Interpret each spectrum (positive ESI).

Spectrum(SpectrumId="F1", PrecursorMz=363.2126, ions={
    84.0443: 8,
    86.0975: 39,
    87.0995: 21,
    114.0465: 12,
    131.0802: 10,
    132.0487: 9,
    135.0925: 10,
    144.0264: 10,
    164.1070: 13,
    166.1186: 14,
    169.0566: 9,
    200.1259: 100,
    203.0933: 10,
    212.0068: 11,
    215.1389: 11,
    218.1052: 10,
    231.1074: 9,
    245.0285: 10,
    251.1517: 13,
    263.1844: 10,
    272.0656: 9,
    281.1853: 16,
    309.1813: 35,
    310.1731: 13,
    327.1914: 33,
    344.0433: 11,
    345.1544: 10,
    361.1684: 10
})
Losses from the precursor: 2 H2O to 327.1914, 3 H2O to 309.1813. Low-mass fragments fit 131.0802 C5H11N2O2+, 84.0443 C4H6NO+. No formula scored well. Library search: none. Observed at 58 s.

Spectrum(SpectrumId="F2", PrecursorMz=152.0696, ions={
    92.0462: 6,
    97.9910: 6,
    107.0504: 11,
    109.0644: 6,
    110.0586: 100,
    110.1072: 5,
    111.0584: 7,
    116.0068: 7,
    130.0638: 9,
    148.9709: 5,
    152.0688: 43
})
Likely formula C8H9NO2 ([M+H]+, ion C8H10NO2+). Observed at 84 s.
Peak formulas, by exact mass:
109.0644 = C7H9O+ loss of HNCO
110.0586 = C6H8NO+ loss of C2H2O
152.0688 = precursor
Possible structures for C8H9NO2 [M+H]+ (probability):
3-Acetamidophenol, CC(=O)Nc1cccc(O)c1 (0.18)
Acetaminophen, CC(=O)Nc1ccc(O)cc1 (0.05)
none of these (0.77)

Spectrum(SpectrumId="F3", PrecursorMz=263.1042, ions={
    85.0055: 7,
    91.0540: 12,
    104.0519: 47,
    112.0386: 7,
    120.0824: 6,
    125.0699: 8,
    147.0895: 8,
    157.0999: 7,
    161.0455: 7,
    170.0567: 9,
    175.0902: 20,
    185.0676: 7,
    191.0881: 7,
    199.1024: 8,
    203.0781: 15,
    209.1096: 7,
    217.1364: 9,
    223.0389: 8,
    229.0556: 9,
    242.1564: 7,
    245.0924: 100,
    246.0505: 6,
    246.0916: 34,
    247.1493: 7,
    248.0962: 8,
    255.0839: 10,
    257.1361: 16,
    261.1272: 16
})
Losses from the precursor: H2O to 245.0924. Low-mass fragments fit 157.0999 C12H13+, 112.0386 C5H6NO2+, 91.0540 C7H7+. No formula scored well. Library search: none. Observed at 112 s.

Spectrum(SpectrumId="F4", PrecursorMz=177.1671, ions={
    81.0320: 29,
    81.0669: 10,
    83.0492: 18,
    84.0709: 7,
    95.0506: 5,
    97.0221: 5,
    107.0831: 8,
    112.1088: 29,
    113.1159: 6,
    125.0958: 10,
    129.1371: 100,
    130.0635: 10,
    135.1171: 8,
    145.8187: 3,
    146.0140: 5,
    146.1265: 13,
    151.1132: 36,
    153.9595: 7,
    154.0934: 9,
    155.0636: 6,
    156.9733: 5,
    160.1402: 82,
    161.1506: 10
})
Losses from the precursor: NH3 to 160.1402. No formula scored well. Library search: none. Observed at 146 s.

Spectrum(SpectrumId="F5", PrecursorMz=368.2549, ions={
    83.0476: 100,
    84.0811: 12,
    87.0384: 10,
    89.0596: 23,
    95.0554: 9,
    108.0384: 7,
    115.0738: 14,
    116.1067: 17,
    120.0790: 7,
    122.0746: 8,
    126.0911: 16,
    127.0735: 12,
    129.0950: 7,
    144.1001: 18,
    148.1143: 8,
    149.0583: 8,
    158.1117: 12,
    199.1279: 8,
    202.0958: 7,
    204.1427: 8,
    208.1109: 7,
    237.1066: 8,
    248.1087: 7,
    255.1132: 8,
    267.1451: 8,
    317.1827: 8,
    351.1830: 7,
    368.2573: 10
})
Low-mass fragments fit 126.0911 C7H12NO+, 116.1067 C6H14NO+, 89.0596 C4H9O2+, 84.0811 C5H10N+. Commonly read as 89.0596 (polyethylene glycol unit), though other structures fit. No formula scored well. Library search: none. Observed at 159 s.

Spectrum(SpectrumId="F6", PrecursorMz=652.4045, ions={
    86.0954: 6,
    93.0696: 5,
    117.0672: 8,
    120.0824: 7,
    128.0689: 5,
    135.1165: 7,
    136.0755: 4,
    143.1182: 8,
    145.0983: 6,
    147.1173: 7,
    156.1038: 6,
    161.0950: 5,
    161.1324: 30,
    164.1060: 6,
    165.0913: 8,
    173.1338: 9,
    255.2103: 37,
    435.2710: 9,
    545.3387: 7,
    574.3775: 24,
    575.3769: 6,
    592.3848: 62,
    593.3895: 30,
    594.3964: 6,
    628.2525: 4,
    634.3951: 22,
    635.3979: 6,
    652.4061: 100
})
Low-mass fragments fit 161.1324 C12H17+, 136.0755 C8H10NO+, 135.1165 C10H15+, 93.0696 C7H9+, 86.0954 C5H12N+. No formula scored well. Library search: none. Observed at 160 s.

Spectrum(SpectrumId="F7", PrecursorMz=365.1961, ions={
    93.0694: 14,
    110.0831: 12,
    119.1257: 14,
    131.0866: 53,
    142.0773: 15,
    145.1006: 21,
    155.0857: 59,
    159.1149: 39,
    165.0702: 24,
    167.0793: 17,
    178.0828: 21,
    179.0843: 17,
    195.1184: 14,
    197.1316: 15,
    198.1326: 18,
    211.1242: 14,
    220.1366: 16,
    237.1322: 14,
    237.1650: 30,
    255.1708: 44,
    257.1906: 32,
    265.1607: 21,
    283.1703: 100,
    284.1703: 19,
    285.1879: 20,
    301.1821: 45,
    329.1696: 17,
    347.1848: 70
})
Ion formula probably C20H29O6+. Observed at 171 s.

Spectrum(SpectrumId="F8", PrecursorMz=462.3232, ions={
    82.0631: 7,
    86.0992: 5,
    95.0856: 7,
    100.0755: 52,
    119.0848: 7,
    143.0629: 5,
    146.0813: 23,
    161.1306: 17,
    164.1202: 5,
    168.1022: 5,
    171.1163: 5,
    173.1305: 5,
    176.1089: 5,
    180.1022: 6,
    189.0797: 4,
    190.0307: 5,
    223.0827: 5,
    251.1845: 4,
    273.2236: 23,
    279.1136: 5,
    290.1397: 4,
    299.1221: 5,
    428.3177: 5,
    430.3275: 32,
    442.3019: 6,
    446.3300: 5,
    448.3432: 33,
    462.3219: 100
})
Low-mass fragments fit 171.1163 C13H15+, 146.0813 C6H12NO3+, 119.0848 C9H11+, 100.0755 C5H10NO+, 95.0856 C7H11+. No formula scored well. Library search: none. Observed at 173 s.

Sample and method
Sample origin: Homo sapiens
Instrument: maXis
Run details: material: feces; extract: methanol-water (1:1); method: reverse phase C18, ESI positive, maXis II; clinical group: healthy
Project: twin study
